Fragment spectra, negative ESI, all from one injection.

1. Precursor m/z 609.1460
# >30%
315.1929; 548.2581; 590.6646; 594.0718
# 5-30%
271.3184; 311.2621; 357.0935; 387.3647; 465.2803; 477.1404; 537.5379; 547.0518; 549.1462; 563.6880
Tentative composition C27H29O16-. Some main peaks are unassigned, so the spectrum may be mixed. It comes off at 2836 s. CE 35.

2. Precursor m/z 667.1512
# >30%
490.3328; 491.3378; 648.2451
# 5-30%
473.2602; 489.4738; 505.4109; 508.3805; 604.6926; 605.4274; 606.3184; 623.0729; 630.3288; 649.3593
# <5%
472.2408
Tentative composition C29H31O18-. Some main peaks are unassigned, so the spectrum may be mixed. It comes off at 2833 s. CE 35.

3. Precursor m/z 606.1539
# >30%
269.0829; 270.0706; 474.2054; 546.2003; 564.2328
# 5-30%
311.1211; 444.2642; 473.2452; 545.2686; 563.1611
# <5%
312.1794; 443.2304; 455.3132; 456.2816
The ion is C28H29O15-. What was isolated is the M+1 isotope of that ion. It comes off at 2922 s. CE 35.

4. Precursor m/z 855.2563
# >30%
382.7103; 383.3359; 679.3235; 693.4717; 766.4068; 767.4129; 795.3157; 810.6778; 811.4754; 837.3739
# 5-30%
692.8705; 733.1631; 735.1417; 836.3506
Tentative composition C38H47O22-. This scan alone may not settle the call. Some main peaks are unassigned, so the spectrum may be mixed. It comes off at 2789 s. CE 35.

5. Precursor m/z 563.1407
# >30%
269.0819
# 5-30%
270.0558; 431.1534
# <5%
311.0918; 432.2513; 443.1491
Tentative composition C26H27O14-. This ion alone may not settle the call. (p = 0.80). It comes off at 2808 s. CE 35.
Assigned peaks: m/z 269.0819 C16H13O4-

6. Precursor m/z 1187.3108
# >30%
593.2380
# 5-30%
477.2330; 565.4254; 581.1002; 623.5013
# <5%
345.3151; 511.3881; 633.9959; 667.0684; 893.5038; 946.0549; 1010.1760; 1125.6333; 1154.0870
Tentative composition C54H59O30-. This ion alone may not settle the call. Some main peaks are unassigned, so the spectrum may be mixed. It comes off at 2800 s. CE 35.

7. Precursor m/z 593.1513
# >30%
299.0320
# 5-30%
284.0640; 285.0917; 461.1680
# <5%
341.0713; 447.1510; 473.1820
Tentative composition C27H29O15-. This scan alone may not settle the call. Some main peaks are unassigned, so the spectrum may be mixed. It comes off at 2792 s. CE 35.

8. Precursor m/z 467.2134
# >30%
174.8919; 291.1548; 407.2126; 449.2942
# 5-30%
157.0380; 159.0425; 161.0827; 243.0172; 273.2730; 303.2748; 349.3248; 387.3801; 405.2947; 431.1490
The ion is C20H35O12-. This scan alone may not settle the call. Some main peaks are unassigned, so the spectrum may be mixed. It comes off at 2882 s. CE 35.

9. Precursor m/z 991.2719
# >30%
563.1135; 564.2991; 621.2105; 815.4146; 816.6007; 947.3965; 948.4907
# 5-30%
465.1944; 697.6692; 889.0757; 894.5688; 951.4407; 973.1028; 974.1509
Tentative composition C45H51O25-. This scan alone may not settle the call. Some main peaks are unassigned, so the spectrum may be mixed. It comes off at 2786 s. CE 35.

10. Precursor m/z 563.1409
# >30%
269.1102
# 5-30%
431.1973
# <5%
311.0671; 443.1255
The ion is C26H27O14-. This scan alone may not settle the call. Some main peaks are unassigned, so the spectrum may be mixed. It comes off at 2835 s. CE 35.

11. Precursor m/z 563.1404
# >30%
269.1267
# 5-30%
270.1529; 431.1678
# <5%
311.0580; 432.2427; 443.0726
The ion is C26H27O14-. This scan alone may not settle the call. It comes off at 2782 s. CE 35.

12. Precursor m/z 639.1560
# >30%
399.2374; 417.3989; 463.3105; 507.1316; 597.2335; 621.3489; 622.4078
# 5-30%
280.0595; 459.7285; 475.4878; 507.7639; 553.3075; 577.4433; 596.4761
Tentative composition C28H31O17-. Some main peaks are unassigned, so the spectrum may be mixed. It comes off at 2831 s. CE 35.

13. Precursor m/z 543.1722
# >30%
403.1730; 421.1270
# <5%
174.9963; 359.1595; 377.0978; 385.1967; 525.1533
Tentative composition C24H31O14-. This scan alone may not settle the call. Some main peaks are unassigned, so the spectrum may be mixed. It comes off at 2803 s. CE 35.

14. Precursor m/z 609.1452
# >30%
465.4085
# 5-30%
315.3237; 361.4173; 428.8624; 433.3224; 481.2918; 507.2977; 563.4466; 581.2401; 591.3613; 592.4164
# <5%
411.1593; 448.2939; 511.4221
Tentative composition C27H29O16-. Some main peaks are unassigned, so the spectrum may be mixed. It comes off at 2770 s. CE 35.

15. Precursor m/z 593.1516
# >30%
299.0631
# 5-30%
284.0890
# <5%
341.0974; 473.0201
Ion C27H29O15-, likely [M-H]- of C27H30O15; structure open. This scan alone may not settle the call. (p = 0.76). It comes off at 2864 s. CE 35.
Assigned peaks: m/z 299.0631 C9H15O11-; m/z 284.0890 C13H16O7-•
Possible structures for C27H30O15 [M-H]- (probability): 18% 3'-Methoxyapiin, COc1cc(-c2cc(=O)c3c(O)cc(OC4OC(CO)C(O)C(O)C4OC4OCC(O)(CO)C4O)cc3o2)ccc1O; 4% COc1cc(-c2cc(=O)c3c(O)cc(OC4OC(CO)C(O)C(O)C4OC4OC(CO)C(O)C4O)cc3o2)ccc1O; 78% not listed

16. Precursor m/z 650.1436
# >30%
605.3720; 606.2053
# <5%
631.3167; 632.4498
Tentative composition C29H29O17-. What was isolated is the M+1 isotope of that ion. It comes off at 2846 s. CE 35.

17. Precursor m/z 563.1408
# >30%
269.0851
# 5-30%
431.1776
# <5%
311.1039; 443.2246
The ion is C26H27O14-. This scan alone may not settle the call. Some main peaks are unassigned, so the spectrum may be mixed. It comes off at 2861 s. CE 35.

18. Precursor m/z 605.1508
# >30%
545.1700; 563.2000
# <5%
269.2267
The ion is C28H29O15-. This scan alone may not settle the call. It comes off at 2843 s. CE 35.

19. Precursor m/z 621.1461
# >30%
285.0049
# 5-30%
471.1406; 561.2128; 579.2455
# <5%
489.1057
Tentative composition C28H29O16-. (p = 0.89). It comes off at 2811 s. CE 35.
Assigned peaks: m/z 489.1057 C23H21O12-

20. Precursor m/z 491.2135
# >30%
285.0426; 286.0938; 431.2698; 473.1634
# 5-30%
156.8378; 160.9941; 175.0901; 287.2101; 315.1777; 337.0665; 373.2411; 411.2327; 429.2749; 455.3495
Tentative composition C22H35O12-. This scan alone may not settle the call. Some main peaks are unassigned, so the spectrum may be mixed. It comes off at 2839 s. CE 35.

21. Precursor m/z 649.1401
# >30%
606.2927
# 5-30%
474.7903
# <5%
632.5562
Tentative composition C29H29O17-. This scan alone may not settle the call. Some main peaks are unassigned, so the spectrum may be mixed. It comes off at 2895 s. CE 35.

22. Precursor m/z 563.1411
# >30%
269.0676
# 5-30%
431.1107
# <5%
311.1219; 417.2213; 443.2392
Ion C26H27O14-, likely [M-H]- of C26H28O14; structure open. This scan alone may not settle the call. (p = 0.77). It comes off at 2885 s. CE 35.
Assigned peaks: m/z 269.0676 C12H13O7-
Possible structures for C26H28O14 [M-H]- (probability): 25% Apiin, O=c1cc(-c2ccc(O)cc2)oc2cc(OC3OC(CO)C(O)C(O)C3OC3OCC(O)(CO)C3O)cc(O)c12; 3% O=c1cc(-c2ccc(O)cc2)oc2cc(OC3OC(CO)C(OC4OCC(O)(CO)C4O)C(O)C3O)cc(O)c12; 3% O=c1cc(-c2ccc(OC3OC(CO)C(OC4OC(CO)C(O)C4O)C(O)C3O)cc2)oc2cc(O)cc(O)c12; 69% not listed

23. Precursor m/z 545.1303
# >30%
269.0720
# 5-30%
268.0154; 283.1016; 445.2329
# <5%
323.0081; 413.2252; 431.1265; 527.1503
The ion is C26H25O13-. This ion alone may not settle the call. Some main peaks are unassigned, so the spectrum may be mixed. It comes off at 2853 s. CE 35.

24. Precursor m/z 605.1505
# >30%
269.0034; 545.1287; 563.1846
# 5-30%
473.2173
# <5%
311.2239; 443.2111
Tentative composition C28H29O15-. This scan alone may not settle the call. Some main peaks are unassigned, so the spectrum may be mixed. It comes off at 2891 s. CE 35.

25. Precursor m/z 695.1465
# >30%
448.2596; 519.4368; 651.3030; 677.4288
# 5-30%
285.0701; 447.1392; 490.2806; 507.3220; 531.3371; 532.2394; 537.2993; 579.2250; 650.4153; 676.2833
Tentative composition C30H31O19-. This scan alone may not settle the call. Some main peaks are unassigned, so the spectrum may be mixed. It comes off at 2865 s. CE 35.

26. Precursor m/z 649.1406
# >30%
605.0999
Tentative composition C29H29O17-. This scan alone may not settle the call. Some main peaks are unassigned, so the spectrum may be mixed. It comes off at 2865 s. CE 35.

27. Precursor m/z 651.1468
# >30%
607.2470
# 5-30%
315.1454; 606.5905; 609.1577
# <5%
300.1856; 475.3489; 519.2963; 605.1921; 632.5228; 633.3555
Tentative composition C29H29O17-. What was isolated is the M+2 isotope of that ion. It comes off at 2851 s. CE 35.

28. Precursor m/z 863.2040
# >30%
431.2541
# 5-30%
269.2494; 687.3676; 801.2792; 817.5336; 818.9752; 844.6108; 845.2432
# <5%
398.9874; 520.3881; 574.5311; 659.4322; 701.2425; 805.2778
Tentative composition C42H39O20-. This scan alone may not settle the call. It comes off at 2875 s. CE 35.

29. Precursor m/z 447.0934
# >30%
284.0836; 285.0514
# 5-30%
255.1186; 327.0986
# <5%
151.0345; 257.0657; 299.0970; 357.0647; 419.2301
[M-H]- of C21H20O11; a weak lead is Kaempferol-3-O-glucoside, O=c1c(OC2OC(CO)C(O)C(O)C2O)c(-c2ccc(O)cc2)oc2cc(O)cc(O)c12 or something close to it. Class: Flavonoids. This scan alone may not settle the call. (p = 0.61). It comes off at 2801 s. CE 35.
Assigned peaks: m/z 284.0836 C20H12O2-•
Possible structures for C21H20O11 [M-H]- (probability): 24% Cyanidin 3-Galactoside, [O-]c1cc(-c2[o+]c3cc(O)cc(O)c3cc2OC2OC(CO)C(O)C(O)C2O)ccc1O; 4% Luteolin-7-glucoside, O=c1cc(-c2ccc(O)c(O)c2)oc2cc(OC3OC(CO)C(O)C(O)C3O)cc(O)c12; 4% Kaempferol-3-O-glucoside, O=c1c(OC2OC(CO)C(O)C(O)C2O)c(-c2ccc(O)cc2)oc2cc(O)cc(O)c12; 68% not listed

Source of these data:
Listed for the study as a whole: Petroselinum crispum, blank sample
Acquired on: LTQ-FT (Thermo Fisher Scientific)
This injection: organism: Petroselinum crispum; treatment: greenhouse grown, 34S labeled; cultivar: Paramount; tissue: shoot
Title: LC-MS analysis of parsley
